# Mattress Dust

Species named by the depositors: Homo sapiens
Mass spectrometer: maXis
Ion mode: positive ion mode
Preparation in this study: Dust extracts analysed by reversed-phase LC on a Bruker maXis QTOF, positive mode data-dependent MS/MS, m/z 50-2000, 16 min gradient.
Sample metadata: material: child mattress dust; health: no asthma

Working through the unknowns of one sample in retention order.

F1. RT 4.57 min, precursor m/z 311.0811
'311.081','0.18' [precursor]
'245.101','0.13' [C12H13N4O2+]
'230.080','0.06'
'218.024','0.09' [C6H8N3O4S+ from *S(=O)(=O)Nc1cc(OC)nc(OC)n1]
'173.058','0.16'
'157.079','0.09'
'157.016','0.04'
'156.077','1.00' [C6H10N3O2+ from *Nc1cc(OC)nc(OC)n1]
'156.011','0.45' [C6H6NO2S+ from *S(=O)(=O)c1ccc(N)cc1]
'155.067','0.10'
'154.061','0.14' [C6H8N3O2+ from *Nc1cc(OC)nc(OC)n1]
'141.052','0.07'
'127.052','0.04' [C5H7N2O2+]
'124.050','0.05' [C5H6N3O+]
'109.049','0.03'
'108.044','0.50' [C6H6NO+]
'92.049','0.06' [C6H6N+ from *c1ccc(N)cc1]
Interpretation: [M+H]+ of C12H14N4O4S, probably Sulfadimethoxine, COc1cc(NS(=O)(=O)c2ccc(N)cc2)nc(OC)n1. Class: Benzene and substituted derivatives. Confidence 0.79.
Structure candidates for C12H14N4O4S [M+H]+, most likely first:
- Sulfadimethoxine, COc1cc(NS(=O)(=O)c2ccc(N)cc2)nc(OC)n1 0.79
- sulphamoprine, COc1cc(OC)nc(NS(=O)(=O)c2ccc(N)cc2)n1 0.09
- Sulfadoxine, COc1ncnc(NS(=O)(=O)c2ccc(N)cc2)c1OC 0.05
- not listed 0.07

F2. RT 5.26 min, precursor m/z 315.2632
'213.203','0.14'
'212.200','1.00' [C13H26NO+]
'156.146','0.04'
'155.142','0.20' [C10H19O+]
Interpretation: [M+H]+ of C17H34N2O3; best candidate, uncertain: 2-[3-(decanoylamino)propyl-dimethylazaniumyl]acetate, CCCCCCCCCC(=O)NCCC[N+](C)(C)CC(=O)[O-]. Confidence 0.54.
Structure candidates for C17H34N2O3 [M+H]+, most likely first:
- 2-[3-(decanoylamino)propyl-dimethylazaniumyl]acetate, CCCCCCCCCC(=O)NCCC[N+](C)(C)CC(=O)[O-] 0.54
- not listed 0.46

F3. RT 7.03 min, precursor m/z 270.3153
'270.315','1.00' [precursor]
'159.194','0.05'
'158.190','0.36' [C10H24N+]
'156.173','0.05'
Interpretation: [M]+ of C18H40N, probably Dimethyldioctylammonium, CCCCCCCC[N+](C)(C)CCCCCCCC. Class: Organonitrogen compounds. Confidence 0.83.
Structure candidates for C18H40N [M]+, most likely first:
- Dimethyldioctylammonium, CCCCCCCC[N+](C)(C)CCCCCCCC 0.83
- not listed 0.17

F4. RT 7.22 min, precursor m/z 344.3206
'326.307','0.07' [C20H40NO2+]
'283.280','0.23'
'282.278','0.90' [C18H36NO+]
'257.238','0.04'
'256.233','0.16'
'255.231','1.00' [C16H31O2+]
Interpretation: Best ion formula, uncertain: C20H42NO3+. Confidence 0.74.

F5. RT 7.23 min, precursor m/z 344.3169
'327.307','0.05'
'326.304','0.07' [C20H40NO2+]
'284.288','0.04'
'283.281','0.14'
'282.279','0.62' [C18H36NO+]
'256.235','0.12'
'255.231','1.00' [C16H31O2+]
'109.099','0.04'
Interpretation: Best ion formula, uncertain: C20H42NO3+. Confidence 0.74.

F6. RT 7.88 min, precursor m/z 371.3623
'371.362','0.07' [precursor]
'354.339','0.11' [C22H44NO2+]
'312.319','0.04'
'311.312','0.23'
'310.309','1.00' [C20H40NO+]
'284.267','0.04'
'283.262','0.07' [C18H35O2+]
Interpretation: Ion C22H47N2O2+, likely [M+H]+ of C22H46N2O2; structure open. Confidence 0.99.
Structure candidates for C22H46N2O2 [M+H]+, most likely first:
- N-[2-(2-hydroxyethylamino)ethyl]octadecanamide, CCCCCCCCCCCCCCCCCC(=O)NCCNCCO 0.30
- N-(2-aminoethyl)-N-(2-hydroxyethyl)octadecanamide, CCCCCCCCCCCCCCCCCC(=O)N(CCN)CCO 0.03
- not listed 0.67

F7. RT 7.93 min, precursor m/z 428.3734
'428.372','0.13' [precursor]
'426.316','0.01'
'311.286','0.04'
'310.282','0.21'
'309.279','1.00' [C20H37O2+]
'109.101','0.01'
'107.087','0.01'
'97.100','0.02'
Interpretation: [M]+ of C25H50NO4; a weak lead is CCCCCCCCC=CCCCCCCCC(=O)OCC[N+](C)(CCO)CCO or something close to it. Confidence 0.59.
Structure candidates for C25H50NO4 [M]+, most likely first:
- CCCCCCCCC=CCCCCCCCC(=O)OCC[N+](C)(CCO)CCO 0.59
- not listed 0.41

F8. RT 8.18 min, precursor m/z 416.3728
'416.373','0.11' [precursor]
'297.277','0.15' [C19H37O2+]
'284.264','0.20'
'283.263','1.00' [C18H35O2+]
Interpretation: Best ion formula, uncertain: C24H50NO4+. Confidence 0.71.

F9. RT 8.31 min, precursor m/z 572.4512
'572.449','0.20' [precursor]
'284.267','0.19'
'283.262','1.00' [C18H35O2+]
'216.131','0.12'
'215.128','0.93' [C11H19O4+]
'125.096','0.07' [C8H13O+]
Interpretation: Best ion formula, uncertain: C32H62NO7+. Confidence 0.67.
Structure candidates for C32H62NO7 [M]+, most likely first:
- CCCCCCCCCCCCCCCC(=O)OCC[N+](C)(CCO)CCOC(=O)CCCCCCCC(=O)O (in silico) 0.14
- not listed 0.86

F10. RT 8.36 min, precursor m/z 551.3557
'551.355','1.00' [precursor]
'474.345','0.03'
'473.346','0.11'
'465.241','0.02' [C23H38NaO8+]
'199.094','0.02' [C8H16NaO4+]
Interpretation: Best ion formula, uncertain: C29H52NaO8+. Confidence 0.62.
Structure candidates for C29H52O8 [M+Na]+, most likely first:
- CCCCCCC(C)(C)c1ccc(OCCOCCOCCOCCOCCOCCOCCO)cc1 0.30
- CCC(C)(C)CC(C)(C)c1ccc(OCCOCCOCCOCCOCCOCCOCCO)cc1 (in silico) 0.04
- not listed 0.66

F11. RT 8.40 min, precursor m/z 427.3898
'326.331','0.02'
'325.329','0.12'
'324.326','0.51' [C21H42NO+]
'312.297','0.03'
'311.295','1.00' [C20H39O2+]
Interpretation: [M+H]+ of C25H50N2O3; a weak lead is carboxymethyl-dimethyl-[3-(octadecanoylamino)propyl]azanium, CCCCCCCCCCCCCCCCCC(=O)NCCC[N+](C)(C)CC(=O)[O-] or something close to it. Confidence 0.53.
Structure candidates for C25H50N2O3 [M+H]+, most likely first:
- carboxymethyl-dimethyl-[3-(octadecanoylamino)propyl]azanium, CCCCCCCCCCCCCCCCCC(=O)NCCC[N+](C)(C)CC(=O)[O-] 0.53
- not listed 0.47

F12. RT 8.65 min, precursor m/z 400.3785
'400.376','0.12' [precursor]
'341.306','0.02'
'313.299','0.03'
'312.297','0.24'
'311.294','1.00' [C20H39O2+]
Interpretation: [M]+ of C24H50NO3; a weak lead is 2-hydroxyethyl-dimethyl-(2-octadecanoyloxyethyl)azanium, CCCCCCCCCCCCCCCCCC(=O)OCC[N+](C)(C)CCO or something close to it. Confidence 0.59.
Structure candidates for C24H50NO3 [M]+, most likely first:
- 2-hydroxyethyl-dimethyl-(2-octadecanoyloxyethyl)azanium, CCCCCCCCCCCCCCCCCC(=O)OCC[N+](C)(C)CCO 0.59
- not listed 0.41

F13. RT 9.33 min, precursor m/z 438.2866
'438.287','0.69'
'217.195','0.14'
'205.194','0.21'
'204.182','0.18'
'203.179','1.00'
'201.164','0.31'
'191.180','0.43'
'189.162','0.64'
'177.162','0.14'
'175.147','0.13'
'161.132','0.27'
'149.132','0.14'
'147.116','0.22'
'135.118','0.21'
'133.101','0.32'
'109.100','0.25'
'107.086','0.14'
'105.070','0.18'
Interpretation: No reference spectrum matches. Tentative formulas, best first: C24H40NO6+ (92% of fragment height). Small ions: 135.118 C10H15+, 107.086 C8H11+.

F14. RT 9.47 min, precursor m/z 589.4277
'589.429','1.00' [precursor]
'412.364','0.03'
'411.362','0.12' [C29H47O+]
Interpretation: Best ion formula, uncertain: C32H61O9+. This scan alone may not settle the call. Confidence 0.78.
Structure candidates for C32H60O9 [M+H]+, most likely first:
- C=C(C)C(=O)OCCOCCOCCOCCOCCOCCOC(=O)CCCCCCCCCCCCCCC 0.17
- not listed 0.83

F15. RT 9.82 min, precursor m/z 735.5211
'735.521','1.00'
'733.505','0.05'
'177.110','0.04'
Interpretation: Best ion formula, uncertain: C37H76NaO12+. Another ion of the same compound would help confirm this.
